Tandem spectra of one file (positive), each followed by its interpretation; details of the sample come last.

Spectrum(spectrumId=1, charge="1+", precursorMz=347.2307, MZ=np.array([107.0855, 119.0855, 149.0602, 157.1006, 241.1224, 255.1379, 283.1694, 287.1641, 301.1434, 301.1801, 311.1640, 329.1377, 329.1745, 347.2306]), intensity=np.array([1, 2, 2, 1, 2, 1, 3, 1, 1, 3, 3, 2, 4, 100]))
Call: Fragments with one fitting formula: 119.0855 C9H11+, 107.0855 C8H11+. Observed at 7.0 min.

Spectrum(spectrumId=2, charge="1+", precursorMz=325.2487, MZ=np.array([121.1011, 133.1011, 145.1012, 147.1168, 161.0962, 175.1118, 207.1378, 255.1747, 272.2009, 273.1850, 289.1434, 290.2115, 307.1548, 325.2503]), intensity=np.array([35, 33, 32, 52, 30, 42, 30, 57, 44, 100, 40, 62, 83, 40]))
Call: Ion formula probably C18H33N2O3+. Another ion of the same compound would help confirm this. Observed at 7.0 min.
Peak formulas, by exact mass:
  121.1011: C9H13+
  133.1011: C10H13+ loss of C8H20N2O3
  145.1012: C11H13+ loss of C7H20N2O3
  147.1168: C11H15+ loss of C7H18N2O3
  161.0962: C11H13O+ loss of C7H20N2O2
  175.1118: C12H15O+ loss of C6H18N2O2
  207.1378: C13H19O2+ loss of C5H14N2O
  272.2009: C18H26NO+ loss of 2 H2O + NH3
  290.2115: C18H28NO2+ loss of H2O + NH3
  325.2503: C18H33N2O3+ (precursor)

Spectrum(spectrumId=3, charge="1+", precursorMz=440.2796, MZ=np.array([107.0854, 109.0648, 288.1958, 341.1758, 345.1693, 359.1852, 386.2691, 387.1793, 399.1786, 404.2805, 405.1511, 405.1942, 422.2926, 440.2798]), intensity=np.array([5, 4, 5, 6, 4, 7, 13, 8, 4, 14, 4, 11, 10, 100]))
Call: Ion formula probably C27H38NO4+. Observed at 7.0 min.
Peak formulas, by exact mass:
  107.0854: C8H11+
  109.0648: C7H9O+
  288.1958: C18H26NO2+ loss of C9H12O2
  341.1758: C21H25O4+ loss of C6H13N
  386.2691: C24H36NO3+ loss of C3H2O
  440.2798: C27H38NO4+ (precursor)

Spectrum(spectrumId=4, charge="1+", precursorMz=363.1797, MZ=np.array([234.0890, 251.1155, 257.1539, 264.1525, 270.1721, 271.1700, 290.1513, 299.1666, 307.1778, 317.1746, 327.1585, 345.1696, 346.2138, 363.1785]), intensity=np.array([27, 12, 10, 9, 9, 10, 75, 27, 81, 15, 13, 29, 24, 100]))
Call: Ion formula probably C20H27O6+. Observed at 7.1 min.
Peak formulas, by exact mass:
  234.0890: C13H14O4+•
  257.1539: C17H21O2+ loss of C3H6O4
  271.1700: C18H23O2+ loss of C2H4O4
  290.1513: C17H22O4+•
  317.1746: C19H25O4+ loss of CH2O2
  327.1585: C20H23O4+ loss of 2 H2O
  345.1696: C20H25O5+ loss of H2O
  363.1785: C20H27O6+ (precursor)

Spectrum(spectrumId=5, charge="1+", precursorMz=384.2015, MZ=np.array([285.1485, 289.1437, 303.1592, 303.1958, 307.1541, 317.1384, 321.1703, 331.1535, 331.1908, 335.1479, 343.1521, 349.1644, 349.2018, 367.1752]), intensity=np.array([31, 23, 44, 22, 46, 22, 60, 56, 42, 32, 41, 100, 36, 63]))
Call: C19H30NO7+; most likely C19H26O7 as [M+NH4]+. No structure assigned. Observed at 7.1 min.
Peak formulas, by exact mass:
  285.1485: C18H21O3+ loss of CH9NO4
  289.1437: C17H21O4+ loss of C2H9NO3
  303.1592: C18H23O4+ loss of CH7NO3
  307.1541: C17H23O5+ loss of C2H7NO2
  317.1384: C18H21O5+ loss of CH9NO2
  321.1703: C18H25O5+ loss of CH5NO2
  331.1535: C19H23O5+ loss of 2 H2O + NH3
  349.1644: C19H25O6+ loss of H2O + NH3
  367.1752: C19H27O7+ loss of NH3

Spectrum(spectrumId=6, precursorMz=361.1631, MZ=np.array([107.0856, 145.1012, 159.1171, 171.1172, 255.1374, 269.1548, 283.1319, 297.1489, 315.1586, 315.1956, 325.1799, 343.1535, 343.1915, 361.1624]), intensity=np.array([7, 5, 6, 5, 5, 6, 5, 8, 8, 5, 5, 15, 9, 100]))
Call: Mass differences fit H2O to 343.1535, CH2O2 to 315.1586. Fragments with one fitting formula: 171.1172 C13H15+, 159.1171 C12H15+, 145.1012 C11H13+, 107.0856 C8H11+. Observed at 7.3 min.

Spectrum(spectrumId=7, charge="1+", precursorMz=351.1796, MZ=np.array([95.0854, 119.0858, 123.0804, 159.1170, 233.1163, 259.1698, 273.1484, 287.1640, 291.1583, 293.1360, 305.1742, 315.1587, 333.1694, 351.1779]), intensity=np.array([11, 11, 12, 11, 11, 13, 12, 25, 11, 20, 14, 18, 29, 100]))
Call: Mass differences fit H2O to 333.1694, 2 H2O to 315.1587, CH2O2 to 305.1742, CH2O2 + H2O to 287.1640. Fragments with one fitting formula: 159.1170 C12H15+, 119.0858 C9H11+, 95.0854 C7H11+. Observed at 7.4 min.

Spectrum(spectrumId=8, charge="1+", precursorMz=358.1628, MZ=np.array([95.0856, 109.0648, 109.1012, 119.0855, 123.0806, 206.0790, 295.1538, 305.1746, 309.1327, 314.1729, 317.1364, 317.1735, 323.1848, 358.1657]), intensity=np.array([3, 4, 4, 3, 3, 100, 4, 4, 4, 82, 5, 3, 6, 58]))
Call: C18H25NNaO5+; most likely C18H25NO5 as [M+Na]+. No structure assigned. Observed at 7.4 min.
Peak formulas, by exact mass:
  109.1012: C8H13+
  206.0790: C9H13NNaO3+ loss of C9H12O2
  314.1729: C17H25NNaO3+ loss of CO2
  317.1364: C16H22NaO5+ loss of C2H3N
  358.1657: C18H25NNaO5+ (precursor)

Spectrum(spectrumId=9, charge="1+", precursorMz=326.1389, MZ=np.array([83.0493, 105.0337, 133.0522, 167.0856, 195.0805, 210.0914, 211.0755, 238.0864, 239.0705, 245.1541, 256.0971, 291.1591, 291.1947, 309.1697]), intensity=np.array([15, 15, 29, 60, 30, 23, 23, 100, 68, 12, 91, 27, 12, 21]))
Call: Ion formula probably C19H20NO4+. Observed at 7.6 min.
Peak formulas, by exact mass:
  83.0493: C5H7O+
  105.0337: C7H5O+
  133.0522: C8H7NO+•
  167.0856: C13H11+ loss of C6H9NO4
  195.0805: C14H11O+ loss of C5H9NO3
  210.0914: C14H12NO+ loss of C5H8O3
  211.0755: C14H11O2+ loss of C5H9NO2
  238.0864: C15H12NO2+ loss of C4H8O2
  239.0705: C15H11O3+ loss of C4H9NO
  256.0971: C15H14NO3+ loss of C4H6O

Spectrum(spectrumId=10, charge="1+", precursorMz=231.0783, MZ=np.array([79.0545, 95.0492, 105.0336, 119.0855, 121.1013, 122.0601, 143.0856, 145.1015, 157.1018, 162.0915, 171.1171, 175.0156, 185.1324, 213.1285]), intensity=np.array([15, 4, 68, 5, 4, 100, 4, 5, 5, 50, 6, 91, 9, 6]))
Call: Mass differences fit C4H8 to 175.0156. Fragments with one fitting formula: 122.0601 C7H8NO+, 119.0855 C9H11+, 79.0545 C6H7+. Observed at 7.6 min.

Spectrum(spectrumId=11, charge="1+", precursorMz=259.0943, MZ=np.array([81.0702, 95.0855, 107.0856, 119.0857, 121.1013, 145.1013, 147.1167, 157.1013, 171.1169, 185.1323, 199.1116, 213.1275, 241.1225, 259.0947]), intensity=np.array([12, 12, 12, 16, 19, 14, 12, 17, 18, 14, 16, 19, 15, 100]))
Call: C13H16NaO4+; most likely C13H16O4 as [M+Na]+. No structure assigned. Observed at 7.7 min.
Peak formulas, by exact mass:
  81.0702: C6H9+ loss of C7H7NaO4
  95.0855: C7H11+ loss of C6H5NaO4
  107.0856: C8H11+ loss of C5H5NaO4
  119.0857: C9H11+ loss of C4H5NaO4
  121.1013: C9H13+ loss of C4H3NaO4
  145.1013: C11H13+ loss of C2H3NaO4
  147.1167: C11H15+ loss of C2HNaO4
  157.1013: C12H13+ loss of CH3NaO4
  259.0947: C13H16NaO4+ (precursor)

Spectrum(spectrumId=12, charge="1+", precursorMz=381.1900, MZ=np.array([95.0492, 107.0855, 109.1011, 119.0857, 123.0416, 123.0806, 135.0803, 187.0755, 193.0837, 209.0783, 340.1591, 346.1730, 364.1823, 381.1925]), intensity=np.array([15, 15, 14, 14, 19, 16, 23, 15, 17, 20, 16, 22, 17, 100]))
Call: Ion formula probably C20H29O7+. This scan alone may not settle the call. Observed at 7.8 min.
Peak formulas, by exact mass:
  95.0492: C6H7O+
  107.0855: C8H11+
  109.1011: C8H13+
  119.0857: C9H11+
  135.0803: C9H11O+
  187.0755: C12H11O2+ loss of C8H18O5
  381.1925: C20H29O7+ (precursor)

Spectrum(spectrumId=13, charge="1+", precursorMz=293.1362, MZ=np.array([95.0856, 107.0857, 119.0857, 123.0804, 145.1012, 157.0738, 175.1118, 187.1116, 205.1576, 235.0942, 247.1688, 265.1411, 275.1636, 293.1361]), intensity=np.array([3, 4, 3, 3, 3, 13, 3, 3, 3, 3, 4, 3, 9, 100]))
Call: Ion formula probably C14H22NaO5+. This scan alone may not settle the call. Observed at 7.8 min.
Peak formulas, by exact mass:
  95.0856: C7H11+ loss of C7H11NaO5
  107.0857: C8H11+ loss of C6H11NaO5
  119.0857: C9H11+ loss of C5H11NaO5
  145.1012: C11H13+ loss of C3H9NaO5
  175.1118: C12H15O+ loss of C2H7NaO4
  187.1116: C13H15O+ loss of CH7NaO4
  235.0942: C11H16NaO4+ loss of C3H6O
  265.1411: C13H22NaO4+ loss of CO
  293.1361: C14H22NaO5+ (precursor)

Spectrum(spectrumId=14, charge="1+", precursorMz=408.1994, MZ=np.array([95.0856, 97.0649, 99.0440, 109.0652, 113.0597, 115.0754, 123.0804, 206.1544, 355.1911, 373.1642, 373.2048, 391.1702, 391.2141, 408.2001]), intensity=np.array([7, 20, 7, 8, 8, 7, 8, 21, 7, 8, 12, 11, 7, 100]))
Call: C19H31NNaO7+; most likely C19H31NO7 as [M+Na]+. No structure assigned. Another ion of the same compound would help confirm this. Observed at 7.8 min.
Peak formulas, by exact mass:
  95.0856: C7H11+
  97.0649: C6H9O+
  99.0440: C5H7O2+
  109.0652: C7H9O+
  113.0597: C6H9O2+
  115.0754: C6H11O2+
  206.1544: C13H20NO+
  408.2001: C19H31NNaO7+ (precursor)

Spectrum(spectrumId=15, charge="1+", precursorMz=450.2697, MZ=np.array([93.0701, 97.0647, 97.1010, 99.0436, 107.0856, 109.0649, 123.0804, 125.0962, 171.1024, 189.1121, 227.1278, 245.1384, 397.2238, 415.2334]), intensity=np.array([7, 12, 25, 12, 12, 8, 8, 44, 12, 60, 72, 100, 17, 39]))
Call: Ion formula probably C21H40NO9+. Observed at 7.9 min.
Peak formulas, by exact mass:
  93.0701: C7H9+
  97.0647: C6H9O+
  97.1010: C7H13+
  99.0436: C5H7O2+
  107.0856: C8H11+
  109.0649: C7H9O+
  125.0962: C8H13O+
  171.1024: C9H15O3+
  189.1121: C9H17O4+
  227.1278: C12H19O4+
  245.1384: C12H21O5+
  415.2334: C21H35O8+ loss of H2O + NH3

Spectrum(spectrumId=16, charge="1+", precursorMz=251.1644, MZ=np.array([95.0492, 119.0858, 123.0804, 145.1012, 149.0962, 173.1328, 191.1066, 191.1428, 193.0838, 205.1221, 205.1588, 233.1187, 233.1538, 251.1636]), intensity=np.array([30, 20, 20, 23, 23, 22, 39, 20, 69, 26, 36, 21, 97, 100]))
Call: C15H23O3+; most likely C15H22O3 as [M+H]+. No structure assigned. Observed at 7.9 min.
Peak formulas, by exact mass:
  95.0492: C6H7O+ loss of C9H16O2
  119.0858: C9H11+ loss of C6H12O3
  145.1012: C11H13+ loss of C4H10O3
  149.0962: C10H13O+ loss of C5H10O2
  173.1328: C13H17+ loss of C2H6O3
  191.1066: C12H15O2+ loss of C3H8O
  191.1428: C13H19O+ loss of C2H4O2
  205.1221: C13H17O2+ loss of C2H6O
  205.1588: C14H21O+ loss of CH2O2
  233.1538: C15H21O2+ loss of H2O
  251.1636: C15H23O3+ (precursor)

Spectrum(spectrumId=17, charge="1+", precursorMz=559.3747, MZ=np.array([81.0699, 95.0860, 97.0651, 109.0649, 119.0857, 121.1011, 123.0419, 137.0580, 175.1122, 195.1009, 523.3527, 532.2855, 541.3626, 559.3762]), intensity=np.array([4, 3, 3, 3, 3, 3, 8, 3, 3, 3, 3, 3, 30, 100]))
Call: Ion formula probably C32H51N2O6+. This scan alone may not settle the call. Observed at 8.0 min.
Peak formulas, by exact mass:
  81.0699: C6H9+
  95.0860: C7H11+
  97.0651: C6H9O+
  109.0649: C7H9O+
  119.0857: C9H11+
  121.1011: C9H13+
  175.1122: C12H15O+
  195.1009: C11H15O3+
  523.3527: C32H47N2O4+ loss of 2 H2O
  541.3626: C32H49N2O5+ loss of H2O
  559.3762: C32H51N2O6+ (precursor)

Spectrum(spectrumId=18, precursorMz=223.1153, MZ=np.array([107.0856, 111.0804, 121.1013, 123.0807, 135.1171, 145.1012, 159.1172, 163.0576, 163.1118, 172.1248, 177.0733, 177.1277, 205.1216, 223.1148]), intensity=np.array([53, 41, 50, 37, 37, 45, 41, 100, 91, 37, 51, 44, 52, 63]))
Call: Ion formula probably C13H19OS+. Observed at 8.0 min.
Peak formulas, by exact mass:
  107.0856: C8H11+ loss of C5H8OS
  111.0804: C7H11O+ loss of C6H8S
  121.1013: C9H13+ loss of C4H6OS
  135.1171: C10H15+ loss of C3H4OS
  145.1012: C11H13+ loss of C2H6OS
  159.1172: C12H15+ loss of CH4OS
  163.0576: C10H11S+ loss of C3H8O
  163.1118: C11H15O+ loss of C2H4S
  172.1248: C13H16+•
  177.0733: C11H13S+ loss of C2H6O
  177.1277: C12H17O+ loss of CH2S
  223.1148: C13H19OS+ (precursor)

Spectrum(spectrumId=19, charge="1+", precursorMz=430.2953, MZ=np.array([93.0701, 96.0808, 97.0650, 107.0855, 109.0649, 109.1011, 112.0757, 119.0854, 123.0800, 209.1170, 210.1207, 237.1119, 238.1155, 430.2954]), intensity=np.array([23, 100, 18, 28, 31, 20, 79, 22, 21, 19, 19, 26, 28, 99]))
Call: Composition C26H40NO4+; not identified further. This scan alone may not settle the call. Observed at 8.2 min.
Peak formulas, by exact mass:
  93.0701: C7H9+
  96.0808: C6H10N+
  97.0650: C6H9O+
  107.0855: C8H11+
  109.0649: C7H9O+
  109.1011: C8H13+
  112.0757: C6H10NO+
  119.0854: C9H11+
  209.1170: C12H17O3+
  237.1119: C13H17O4+ loss of C13H23N
  430.2954: C26H40NO4+ (precursor)

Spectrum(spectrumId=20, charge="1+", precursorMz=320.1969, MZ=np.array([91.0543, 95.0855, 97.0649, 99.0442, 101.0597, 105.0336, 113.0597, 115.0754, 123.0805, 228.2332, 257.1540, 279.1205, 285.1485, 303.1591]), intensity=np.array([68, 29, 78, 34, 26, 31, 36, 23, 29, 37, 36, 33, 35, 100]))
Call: Fragments with one fitting formula: 115.0754 C6H11O2+, 113.0597 C6H9O2+, 101.0597 C5H9O2+, 99.0442 C5H7O2+, 97.0649 C6H9O+, 95.0855 C7H11+, 91.0543 C7H7+. Commonly read as 91.0543 (benzyl or tropylium), though other structures fit. Observed at 8.2 min.

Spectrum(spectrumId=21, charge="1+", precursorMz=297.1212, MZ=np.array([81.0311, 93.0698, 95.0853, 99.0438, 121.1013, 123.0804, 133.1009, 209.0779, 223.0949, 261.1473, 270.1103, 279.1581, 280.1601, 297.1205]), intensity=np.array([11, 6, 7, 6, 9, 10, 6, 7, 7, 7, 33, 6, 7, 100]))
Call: C15H18N2NaO3+; most likely C15H18N2O3 as [M+Na]+. No structure assigned. This scan alone may not settle the call. Observed at 8.3 min.
Peak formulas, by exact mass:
  81.0311: C3H6NaO+
  93.0698: C7H9+
  95.0853: C7H11+
  99.0438: C5H7O2+ loss of C10H11N2NaO
  121.1013: C9H13+ loss of C6H5N2NaO3
  133.1009: C10H13+ loss of C5H5N2NaO3
  270.1103: C14H17NNaO3+ loss of HCN
  297.1205: C15H18N2NaO3+ (precursor)

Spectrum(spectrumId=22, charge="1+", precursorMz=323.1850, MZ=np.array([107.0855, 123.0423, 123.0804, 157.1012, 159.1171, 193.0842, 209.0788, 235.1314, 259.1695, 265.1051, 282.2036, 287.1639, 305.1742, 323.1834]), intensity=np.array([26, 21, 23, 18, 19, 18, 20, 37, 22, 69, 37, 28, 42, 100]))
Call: Ion formula probably C18H27O5+. Observed at 8.3 min.
Peak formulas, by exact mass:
  107.0855: C8H11+
  157.1012: C12H13+ loss of C6H14O5
  159.1171: C12H15+ loss of C6H12O5
  259.1695: C17H23O2+ loss of CH2O2 + H2O
  287.1639: C18H23O3+ loss of 2 H2O
  305.1742: C18H25O4+ loss of H2O
  323.1834: C18H27O5+ (precursor)

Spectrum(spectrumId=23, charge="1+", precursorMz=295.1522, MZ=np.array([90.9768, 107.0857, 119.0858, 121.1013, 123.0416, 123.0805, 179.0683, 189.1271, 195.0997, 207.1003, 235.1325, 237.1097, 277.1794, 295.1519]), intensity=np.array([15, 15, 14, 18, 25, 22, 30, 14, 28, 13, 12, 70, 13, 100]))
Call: Ion formula probably C14H24NaO5+. Another ion of the same compound would help confirm this. Observed at 8.3 min.
Peak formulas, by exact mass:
  107.0857: C8H11+ loss of C6H13NaO5
  119.0858: C9H11+ loss of C5H13NaO5
  121.1013: C9H13+ loss of C5H11NaO5
  123.0416: C5H8NaO2+ loss of C9H16O3
  179.0683: C8H12NaO3+ loss of C6H12O2
  189.1271: C13H17O+ loss of CH7NaO4
  195.0997: C9H16NaO3+ loss of C5H8O2
  207.1003: C10H16NaO3+ loss of C4H8O2
  235.1325: C14H19O3+ loss of H5NaO2
  237.1097: C11H18NaO4+ loss of C3H6O
  295.1519: C14H24NaO5+ (precursor)

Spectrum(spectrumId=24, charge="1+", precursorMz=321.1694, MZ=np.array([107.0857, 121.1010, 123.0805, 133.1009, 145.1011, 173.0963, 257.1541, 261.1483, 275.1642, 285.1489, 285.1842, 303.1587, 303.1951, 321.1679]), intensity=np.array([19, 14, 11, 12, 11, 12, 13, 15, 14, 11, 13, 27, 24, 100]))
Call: C18H25O5+; most likely C18H24O5 as [M+H]+. No structure assigned. Observed at 8.3 min.
Peak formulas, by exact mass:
  107.0857: C8H11+
  121.1010: C9H13+
  133.1009: C10H13+ loss of C8H12O5
  145.1011: C11H13+ loss of C7H12O5
  173.0963: C12H13O+ loss of C6H12O4
  257.1541: C17H21O2+ loss of CH2O2 + H2O
  261.1483: C16H21O3+ loss of C2H4O2
  275.1642: C17H23O3+ loss of CH2O2
  285.1489: C18H21O3+ loss of 2 H2O
  303.1587: C18H23O4+ loss of H2O
  321.1679: C18H25O5+ (precursor)

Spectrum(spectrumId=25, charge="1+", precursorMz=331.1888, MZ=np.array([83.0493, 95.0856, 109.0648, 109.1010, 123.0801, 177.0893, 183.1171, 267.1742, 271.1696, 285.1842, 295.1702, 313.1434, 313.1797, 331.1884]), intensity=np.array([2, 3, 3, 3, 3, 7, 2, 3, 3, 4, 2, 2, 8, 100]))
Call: Mass differences fit CH2O2 to 285.1842. Fragments with one fitting formula: 109.1010 C8H13+, 109.0648 C7H9O+, 95.0856 C7H11+, 83.0493 C5H7O+. Observed at 8.4 min.

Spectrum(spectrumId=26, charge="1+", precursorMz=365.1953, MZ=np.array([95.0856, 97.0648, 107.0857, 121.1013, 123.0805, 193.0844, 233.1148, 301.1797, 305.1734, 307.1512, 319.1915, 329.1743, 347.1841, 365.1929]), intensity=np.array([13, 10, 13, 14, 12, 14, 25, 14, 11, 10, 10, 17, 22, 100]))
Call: Mass differences fit H2O to 347.1841, 2 H2O to 329.1743, C2H4O2 to 305.1734, CH2O2 + H2O to 301.1797. Fragments with one fitting formula: 121.1013 C9H13+, 107.0857 C8H11+, 97.0648 C6H9O+, 95.0856 C7H11+. Observed at 8.4 min.

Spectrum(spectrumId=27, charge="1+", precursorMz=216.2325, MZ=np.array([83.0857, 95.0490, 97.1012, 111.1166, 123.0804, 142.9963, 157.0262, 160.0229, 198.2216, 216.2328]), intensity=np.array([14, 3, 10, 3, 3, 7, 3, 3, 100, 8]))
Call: A weak lead: SPB 13:0;O, C13H29NO, [M+H]+. Observed at 8.6 min.
Peak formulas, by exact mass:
  83.0857: C6H11+ loss of C7H19NO
  97.1012: C7H13+ loss of C6H17NO
  198.2216: C13H28N+ loss of H2O
  216.2328: C13H30NO+ (precursor)

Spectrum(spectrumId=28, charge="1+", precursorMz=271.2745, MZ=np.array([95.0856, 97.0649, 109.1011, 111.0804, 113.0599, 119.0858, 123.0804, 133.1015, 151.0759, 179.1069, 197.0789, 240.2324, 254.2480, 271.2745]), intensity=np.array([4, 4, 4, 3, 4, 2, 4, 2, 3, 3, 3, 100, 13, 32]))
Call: [M+H]+ of C16H34N2O; a weak lead is N-[3-(methylamino)propyl]dodecanamide, CCCCCCCCCCCC(=O)NCCCNC or something close to it. Observed at 8.6 min.
Chance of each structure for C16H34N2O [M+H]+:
  N-[3-(methylamino)propyl]dodecanamide, CCCCCCCCCCCC(=O)NCCCNC: 0.63
  something else: 0.37
Peak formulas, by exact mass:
  240.2324: C15H30NO+ loss of CH5N
  254.2480: C16H32NO+ loss of NH3
  271.2745: C16H35N2O+ (precursor)

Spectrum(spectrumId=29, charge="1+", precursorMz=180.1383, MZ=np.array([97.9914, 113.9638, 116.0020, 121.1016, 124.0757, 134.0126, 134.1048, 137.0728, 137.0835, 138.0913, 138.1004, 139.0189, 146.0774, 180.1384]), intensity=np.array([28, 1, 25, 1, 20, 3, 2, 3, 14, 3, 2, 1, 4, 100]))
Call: Composition C11H18NO+; not identified further. This scan alone may not settle the call. Observed at 8.7 min.

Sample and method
Source given for the study: environmental samples
Acquired on: Q Exactive
Time: initial
Setting: dark incubation experiment
Material: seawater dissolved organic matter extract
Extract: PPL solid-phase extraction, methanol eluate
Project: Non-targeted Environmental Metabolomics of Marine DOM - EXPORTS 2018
